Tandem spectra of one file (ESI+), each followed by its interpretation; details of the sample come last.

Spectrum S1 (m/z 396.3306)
396.331 44 precursor
379.305 100 C20H43O6+ (loss of NH3)
378.307 3
336.905 5
263.127 70
245.116 5
239.148 37 C10H23O6+
217.119 8
207.100 70
199.109 12
185.190 5 C12H25O+
177.111 7 C8H17O4+
173.133 3
171.118 8 C13H15+
161.094 9
159.078 3
157.099 6
156.095 9
149.094 23
147.116 3
145.100 7 C11H13+
141.071 6
135.080 70 C9H11O+
133.099 9
133.085 17 C6H13O3+
133.063 36 C9H9O+
129.054 18 C6H9O3+
119.085 39 C9H11+
107.086 17 C8H11+
101.025 4
95.049 4 C6H7O+
91.055 4 C7H7+
89.060 13 C4H9O2+
88.112 11
85.030 4
57.073 4
Assignment: Likely formula C20H42O6 ([M+NH4]+, ion C20H46NO6+). Class: Organooxygen compounds. Retention time: 1.2 min.
Possible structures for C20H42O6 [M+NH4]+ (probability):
- 2-[2-[2-[2-(2-decoxyethoxy)ethoxy]ethoxy]ethoxy]ethanol, CCCCCCCCCCOCCOCCOCCOCCOCCO: 0.47
- none of these: 0.53

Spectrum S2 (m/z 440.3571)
440.355 100 precursor
423.331 75 C22H47O7+ (loss of NH3)
423.217 7
405.332 6
405.300 2
404.361 3
387.321 3
377.312 3
283.176 18 C12H27O7+
273.147 28
251.196 2
239.150 2
229.214 8 C14H29O2+
221.232 2
221.136 2
195.124 2
177.111 6 C8H17O4+
133.085 14 C6H13O3+
133.063 8 C9H9O+
123.076 2
119.088 2
89.060 8 C4H9O2+
85.101 2
71.088 4
Assignment: [M+NH4]+ of C22H46O7; a weak lead is CCCCCCCCCCOCCOCCOCCOCCOCCOCCO or something close to it. Class: Organooxygen compounds. Retention time: 1.2 min.
Possible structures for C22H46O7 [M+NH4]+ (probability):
- CCCCCCCCCCOCCOCCOCCOCCOCCOCCO: 0.55
- CC(C)CCCCCCCOCCOCCOCCOCCOCCOCCO: 0.04
- CCCCCC(CCC)COCCOCCOCCOCCOCCOCCO: 0.03
- none of these: 0.38

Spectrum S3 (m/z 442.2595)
442.256 27 precursor
425.312 3
406.340 6
397.200 100 C24H29O5+ (loss of C2H7N)
355.222 2
263.126 30 C15H19O4+
207.100 7
199.112 4
135.080 16 C9H11O+
133.062 7
120.089 3
119.087 10
88.112 5 C5H14N+
85.030 4
Assignment: Best ion formula, uncertain: C26H36NO5+. Another ion of the same compound would help confirm this. Retention time: 1.2 min.

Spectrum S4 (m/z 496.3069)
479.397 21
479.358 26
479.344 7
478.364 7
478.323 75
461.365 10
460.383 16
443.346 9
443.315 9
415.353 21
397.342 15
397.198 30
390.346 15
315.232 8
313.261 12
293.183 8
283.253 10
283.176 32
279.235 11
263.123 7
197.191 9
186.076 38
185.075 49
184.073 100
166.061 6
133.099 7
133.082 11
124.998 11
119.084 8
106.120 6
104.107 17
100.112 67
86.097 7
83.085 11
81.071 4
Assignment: By mass alone: 104.107 C5H14NO+, 100.112 C6H14N+, 86.097 C5H12N+, 83.085 C6H11+. Possible markers: 104.107 (choline). Retention time: 1.2 min.

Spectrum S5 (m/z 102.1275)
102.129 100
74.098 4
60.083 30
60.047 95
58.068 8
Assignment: Best ion formula, uncertain: C6H16N+. Retention time: 1.2 min.

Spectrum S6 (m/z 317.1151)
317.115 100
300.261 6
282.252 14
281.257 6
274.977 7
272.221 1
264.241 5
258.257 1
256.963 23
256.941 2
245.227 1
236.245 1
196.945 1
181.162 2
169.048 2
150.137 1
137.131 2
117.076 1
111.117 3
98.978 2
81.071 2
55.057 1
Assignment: By mass alone: 111.117 C8H15+, 81.071 C6H9+. Retention time: 1.2 min.

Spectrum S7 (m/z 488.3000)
488.300 100 precursor
471.340 7
471.273 37 C28H39O6+ (loss of NH3)
453.377 3
453.312 4
435.380 2
429.262 5 C26H37O5+ (loss of C2H5NO)
425.230 6 C26H33O5+ (loss of C2H9NO)
415.211 32 C24H31O6+ (loss of C4H11N)
391.343 3
383.182 9
359.200 8 C25H27O2+
337.181 3
309.169 24 C17H25O5+
291.157 13 C17H23O4+
282.249 3
281.245 6 C18H33O2+
281.138 7 C15H21O5+
249.111 91 C14H17O4+
233.114 8
231.101 12 C14H15O3+
187.111 2
177.127 4 C12H17O+
175.146 3
159.116 4
151.076 6 C9H11O2+
141.089 2
135.078 18
133.064 58 C9H9O+
119.085 25 C9H11+
89.063 3
74.098 9
Assignment: Best ion formula, uncertain: C28H42NO6+. Retention time: 1.2 min.

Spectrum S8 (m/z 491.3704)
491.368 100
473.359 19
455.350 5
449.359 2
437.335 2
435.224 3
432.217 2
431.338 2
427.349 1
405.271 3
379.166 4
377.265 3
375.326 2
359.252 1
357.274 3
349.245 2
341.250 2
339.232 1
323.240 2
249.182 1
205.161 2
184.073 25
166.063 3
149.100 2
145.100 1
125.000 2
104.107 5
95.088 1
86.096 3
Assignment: Mass differences fit H2O to 473.359, 2 H2O to 455.350. By mass alone: 104.107 C5H14NO+, 86.096 C5H12N+. Possible markers: 104.107 (choline). Retention time: 1.2 min.

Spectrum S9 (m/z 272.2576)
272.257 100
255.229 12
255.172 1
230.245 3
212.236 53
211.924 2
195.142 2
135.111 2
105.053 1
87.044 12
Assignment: Candidate ion formulas, none certain: C16H34NO2+ 0.71. The first would be C16H33NO2 as [M+H]+. If C16H34NO2+: fragment formulas: 212.236 C14H30N+, 87.044 C4H7O2+. Mass differences fit C2H4O2 to 212.236. Retention time: 1.3 min.

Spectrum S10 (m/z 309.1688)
309.166 16 precursor
292.262 4
281.210 3
277.173 2
253.146 10
249.182 4
249.112 38 C14H17O4+ (loss of C3H8O)
231.100 52 C14H15O3+ (loss of C3H10O2)
221.107 3
201.088 6
193.121 6 C12H17O2+
187.113 12
161.095 6 C11H13O+
159.116 13 C12H15+
159.081 7 C11H11O+
152.100 2
144.095 7
141.090 8 C8H13O2+
133.064 100 C9H9O+
131.085 5 C10H11+
129.068 2
105.070 8 C8H9+
79.054 3
69.074 4
69.044 2
69.033 4 C4H5O+
67.058 3
Assignment: Likely formula C17H24O5 ([M+H]+, ion C17H25O5+). Retention time: 1.3 min.

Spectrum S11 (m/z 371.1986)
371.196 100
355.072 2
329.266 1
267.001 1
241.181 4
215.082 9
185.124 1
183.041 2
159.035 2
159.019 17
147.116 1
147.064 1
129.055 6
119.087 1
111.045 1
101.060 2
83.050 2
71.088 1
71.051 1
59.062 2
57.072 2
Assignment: Candidate ion formulas, none certain: C19H32O5P+ 0.17. By mass alone: 147.116 C11H15+, 111.045 C6H7O2+, 83.050 C5H7O+. Retention time: 1.3 min.

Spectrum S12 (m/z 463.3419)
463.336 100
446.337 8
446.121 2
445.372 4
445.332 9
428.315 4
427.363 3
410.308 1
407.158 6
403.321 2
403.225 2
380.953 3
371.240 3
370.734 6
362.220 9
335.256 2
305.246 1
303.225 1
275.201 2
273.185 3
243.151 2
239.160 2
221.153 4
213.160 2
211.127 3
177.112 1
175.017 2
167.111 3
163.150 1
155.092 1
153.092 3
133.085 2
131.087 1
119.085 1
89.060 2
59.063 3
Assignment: Mass differences fit H2O to 445.332, HCl to 427.363, C2H4O2 to 403.321. By mass alone: 89.060 C4H9O2+. Possible markers: 89.060 (polyethylene glycol unit). Retention time: 1.3 min.

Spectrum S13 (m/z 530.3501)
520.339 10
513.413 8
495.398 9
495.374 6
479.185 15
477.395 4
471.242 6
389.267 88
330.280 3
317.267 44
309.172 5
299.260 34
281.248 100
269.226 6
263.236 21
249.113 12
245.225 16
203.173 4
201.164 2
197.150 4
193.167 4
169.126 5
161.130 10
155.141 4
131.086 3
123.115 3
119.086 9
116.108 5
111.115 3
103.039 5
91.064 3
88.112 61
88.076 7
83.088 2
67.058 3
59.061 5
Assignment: Candidate ion formulas, none certain: C31H48NO6+ 0.24. By mass alone: 119.086 C9H11+, 103.039 C4H7O3+, 88.112 C5H14N+, 88.076 C4H10NO+, 59.061 C2H7N2+. Retention time: 1.3 min.

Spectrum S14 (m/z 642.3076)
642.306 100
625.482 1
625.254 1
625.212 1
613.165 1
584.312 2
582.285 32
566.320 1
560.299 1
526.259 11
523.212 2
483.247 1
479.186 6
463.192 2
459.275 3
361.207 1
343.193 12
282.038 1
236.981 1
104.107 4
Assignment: Mass differences fit C2H4O2 to 582.285. By mass alone: 104.107 C5H14NO+. Retention time: 1.3 min.

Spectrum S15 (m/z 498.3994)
498.398 100 precursor
481.374 25 C25H53O8+ (loss of NH3)
463.335 1
457.319 1
445.362 2
372.973 4
327.200 38 C14H31O8+
326.155 1
295.232 1
287.259 2
283.174 2 C12H27O7+
239.146 1
221.139 3 C10H21O5+
177.112 4 C8H17O4+
155.179 1
133.086 12 C6H13O3+
100.114 1
89.060 7 C4H9O2+
Assignment: Likely formula C25H52O8 ([M+NH4]+, ion C25H56NO8+). Class: Organooxygen compounds. Retention time: 1.3 min.
Possible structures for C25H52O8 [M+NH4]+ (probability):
- CCCCCCCCCCCOCCOCCOCCOCCOCCOCCOCCO: 0.30
- CCCCCCCCCC(C)OCCOCCOCCOCCOCCOCCOCCO (in silico): 0.06
- none of these: 0.64

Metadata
Sample origin: Homo sapiens
Preparation in this study: Serum lipid extraction.
Method: LC-QTOF positive mode
Material: serum
Clinical group: secondary progressive multiple sclerosis
Dataset: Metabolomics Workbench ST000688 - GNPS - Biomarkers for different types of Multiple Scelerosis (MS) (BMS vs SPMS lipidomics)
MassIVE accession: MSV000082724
